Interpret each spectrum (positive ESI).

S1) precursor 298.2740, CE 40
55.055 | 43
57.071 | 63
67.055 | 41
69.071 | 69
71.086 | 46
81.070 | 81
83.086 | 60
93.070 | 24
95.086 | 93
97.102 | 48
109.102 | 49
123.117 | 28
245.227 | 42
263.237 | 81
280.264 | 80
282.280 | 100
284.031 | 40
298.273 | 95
The ion is C18H36NO2+. Estimated probability 1.00. The spectrum may be mixed. Retention 8.0 min.
Fragment ions: 55.055 = C4H7+ | 57.071 = C4H9+ | 67.055 = C5H7+ | 69.071 = C5H9+ | 71.086 = C5H11+ | 81.070 = C6H9+ | 83.086 = C6H11+ | 93.070 = C7H9+ | 95.086 = C7H11+ | 97.102 = C7H13+ | 109.102 = C8H13+ (loss of C10H23NO2) | 123.117 = C9H15+ (loss of C9H21NO2) | 245.227 = C18H29+ (loss of 2 H2O + NH3) | 263.237 = C18H31O+ (loss of H2O + NH3) | 280.264 = C18H34NO+ (loss of H2O) | 298.273 = precursor

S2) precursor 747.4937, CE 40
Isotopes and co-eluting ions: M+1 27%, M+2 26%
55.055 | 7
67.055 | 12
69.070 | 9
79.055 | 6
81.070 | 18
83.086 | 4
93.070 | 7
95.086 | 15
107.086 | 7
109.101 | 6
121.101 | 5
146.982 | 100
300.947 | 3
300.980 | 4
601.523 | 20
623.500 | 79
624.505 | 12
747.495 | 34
Small ions: 109.101 C8H13+, 107.086 C8H11+, 95.086 C7H11+, 93.070 C7H9+, 81.070 C6H9+, 79.055 C6H7+, 69.070 C5H9+, 67.055 C5H7+, 55.055 C4H7+. Tentative formulas, best first: C41H73NaO8P+, score 0.45. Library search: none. Retention 8.0 min.

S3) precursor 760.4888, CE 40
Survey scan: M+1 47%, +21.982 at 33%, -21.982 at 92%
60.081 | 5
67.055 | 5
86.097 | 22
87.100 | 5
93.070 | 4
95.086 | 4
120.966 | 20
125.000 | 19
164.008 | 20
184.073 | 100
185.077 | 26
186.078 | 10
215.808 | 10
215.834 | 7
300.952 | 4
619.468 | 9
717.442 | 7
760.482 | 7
Best ion formula, uncertain: C41H72NNaO8P+. Class: Glycerophospholipids. Estimated probability 0.87. Retention 8.0 min.
Fragment ions: 60.081 = C3H10N+ | 67.055 = C5H7+ | 86.097 = C5H12N+ | 93.070 = C7H9+ | 95.086 = C7H11+ | 164.008 = C2H8NNaO4P+

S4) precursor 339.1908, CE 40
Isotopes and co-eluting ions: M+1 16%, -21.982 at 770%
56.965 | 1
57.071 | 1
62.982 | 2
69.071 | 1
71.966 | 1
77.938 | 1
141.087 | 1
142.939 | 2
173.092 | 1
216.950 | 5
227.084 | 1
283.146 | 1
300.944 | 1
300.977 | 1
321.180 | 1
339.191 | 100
Losses from the precursor: H2O to 321.180. Small ions: 69.071 C5H9+, 57.071 C4H9+. No confident formula. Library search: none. Retention 8.0 min.

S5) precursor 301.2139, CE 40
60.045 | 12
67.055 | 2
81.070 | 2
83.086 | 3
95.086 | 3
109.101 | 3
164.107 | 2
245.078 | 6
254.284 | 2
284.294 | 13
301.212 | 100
The ion is C18H30NaO2+. This ion alone may not settle the call. The spectrum may be mixed. Retention 8.0 min.

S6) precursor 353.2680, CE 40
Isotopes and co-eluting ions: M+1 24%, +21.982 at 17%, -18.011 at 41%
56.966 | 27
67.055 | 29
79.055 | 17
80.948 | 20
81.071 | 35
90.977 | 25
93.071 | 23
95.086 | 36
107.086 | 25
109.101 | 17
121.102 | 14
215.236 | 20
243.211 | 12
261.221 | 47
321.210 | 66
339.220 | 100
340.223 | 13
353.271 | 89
Best ion formula, uncertain: C21H37O4+. Retention 8.0 min.

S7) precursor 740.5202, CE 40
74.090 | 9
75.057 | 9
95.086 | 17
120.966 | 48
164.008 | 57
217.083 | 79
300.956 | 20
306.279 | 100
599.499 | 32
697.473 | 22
Probably PE 34:1, C39H76NO8P, as [M+Na]+. Estimated probability 0.82. The spectrum may be mixed. Retention 8.0 min.
Fragment ions: 95.086 = C7H11+ | 164.008 = C2H8NNaO4P+ | 306.279 = C20H36NO+

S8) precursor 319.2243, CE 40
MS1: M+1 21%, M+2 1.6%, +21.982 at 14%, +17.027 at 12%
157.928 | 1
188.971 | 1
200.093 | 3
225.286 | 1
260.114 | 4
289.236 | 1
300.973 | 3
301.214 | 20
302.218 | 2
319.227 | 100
Losses from the precursor: H2O to 301.214. No confident formula. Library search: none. Retention 8.0 min.

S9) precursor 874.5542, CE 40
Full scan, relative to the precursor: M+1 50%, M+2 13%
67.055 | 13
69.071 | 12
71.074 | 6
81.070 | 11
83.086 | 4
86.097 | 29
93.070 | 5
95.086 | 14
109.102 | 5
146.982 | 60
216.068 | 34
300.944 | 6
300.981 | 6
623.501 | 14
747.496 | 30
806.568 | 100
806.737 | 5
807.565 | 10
Small ions: 95.086 C7H11+, 86.097 C5H12N+, 81.070 C6H9+, 69.071 C5H9+, 67.055 C5H7+. No confident formula. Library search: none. Retention 8.0 min.

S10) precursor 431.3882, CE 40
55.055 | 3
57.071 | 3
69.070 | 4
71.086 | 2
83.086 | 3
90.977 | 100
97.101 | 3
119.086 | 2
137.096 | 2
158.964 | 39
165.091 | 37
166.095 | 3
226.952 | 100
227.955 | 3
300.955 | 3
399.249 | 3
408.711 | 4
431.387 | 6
The ion is C29H51O2+. Some main peaks are unassigned, so the spectrum may be mixed. The spectrum may be mixed. Retention 8.0 min.

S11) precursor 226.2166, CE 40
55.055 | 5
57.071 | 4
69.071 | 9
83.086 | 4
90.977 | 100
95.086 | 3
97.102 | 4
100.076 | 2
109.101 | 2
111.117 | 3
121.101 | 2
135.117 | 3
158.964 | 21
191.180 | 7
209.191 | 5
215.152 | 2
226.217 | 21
The ion is C14H28NO+. Some main peaks are unassigned, so the spectrum may be mixed. The spectrum may be mixed. Retention 8.0 min.

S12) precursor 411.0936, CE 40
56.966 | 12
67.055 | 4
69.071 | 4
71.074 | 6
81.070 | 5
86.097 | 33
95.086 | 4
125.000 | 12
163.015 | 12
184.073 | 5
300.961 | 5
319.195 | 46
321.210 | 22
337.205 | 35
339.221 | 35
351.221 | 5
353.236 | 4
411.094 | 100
Small ions: 95.086 C7H11+, 86.097 C5H12N+, 81.070 C6H9+, 69.071 C5H9+, 67.055 C5H7+. No confident formula. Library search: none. The spectrum may be mixed. Retention 8.0 min.

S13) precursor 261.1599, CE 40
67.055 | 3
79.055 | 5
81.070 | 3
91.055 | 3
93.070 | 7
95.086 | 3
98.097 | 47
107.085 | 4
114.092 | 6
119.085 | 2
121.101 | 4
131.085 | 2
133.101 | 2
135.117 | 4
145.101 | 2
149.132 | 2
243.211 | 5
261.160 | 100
Ion C15H21N2O2+, likely [M+H]+ of C15H20N2O2; structure open. Estimated probability 0.77. The spectrum may be mixed. Retention 8.0 min.
Fragment ions: 67.055 = C5H7+ (loss of C10H14N2O2) | 79.055 = C6H7+ (loss of C9H14N2O2) | 81.070 = C6H9+ (loss of C9H12N2O2) | 91.055 = C7H7+ (loss of C8H14N2O2) | 93.070 = C7H9+ (loss of C8H12N2O2) | 95.086 = C7H11+ (loss of C8H10N2O2) | 98.097 = C6H12N+ (loss of C9H9NO2) | 107.085 = C8H11+ (loss of C7H10N2O2) | 114.092 = C6H12NO+ (loss of C9H9NO) | 119.085 = C9H11+ (loss of C6H10N2O2) | 121.101 = C9H13+ (loss of C6H8N2O2) | 131.085 = C10H11+ (loss of C5H10N2O2) | 133.101 = C10H13+ (loss of C5H8N2O2) | 135.117 = C10H15+ (loss of C5H6N2O2) | 145.101 = C11H13+ (loss of C4H8N2O2) | 149.132 = C11H17+ (loss of C4H4N2O2) | 261.160 = precursor

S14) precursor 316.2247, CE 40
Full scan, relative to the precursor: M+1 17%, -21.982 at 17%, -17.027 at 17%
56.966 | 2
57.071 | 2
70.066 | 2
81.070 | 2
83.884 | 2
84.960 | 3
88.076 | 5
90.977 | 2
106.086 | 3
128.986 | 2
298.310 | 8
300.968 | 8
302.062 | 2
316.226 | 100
The ion is C18H31NNaO2+. This ion alone may not settle the call. Retention 8.0 min.

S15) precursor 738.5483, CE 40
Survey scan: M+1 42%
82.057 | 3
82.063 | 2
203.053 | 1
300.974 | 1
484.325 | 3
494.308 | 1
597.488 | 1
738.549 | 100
Best ion formula, uncertain: C40H77NNaO9+. This ion alone may not settle the call. Estimated probability 0.69. Retention 8.0 min.
Fragment ions: 82.063 = C3H9NNa+ | 203.053 = C6H12NaO6+ | 484.325 = C24H47NNaO7+ | 494.308 = C25H45NNaO7+ | 738.549 = precursor

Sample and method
Source: Triticum aestivum
Acquired on: Thermo Q Exactive HF-X Orbitrap
Sample metadata: strain: Zhengmai 7698; material: grain; extract: 80% methanol; method: positive polarity, C18; cultivar: ZM7698; sample source: wheat grains
Dataset: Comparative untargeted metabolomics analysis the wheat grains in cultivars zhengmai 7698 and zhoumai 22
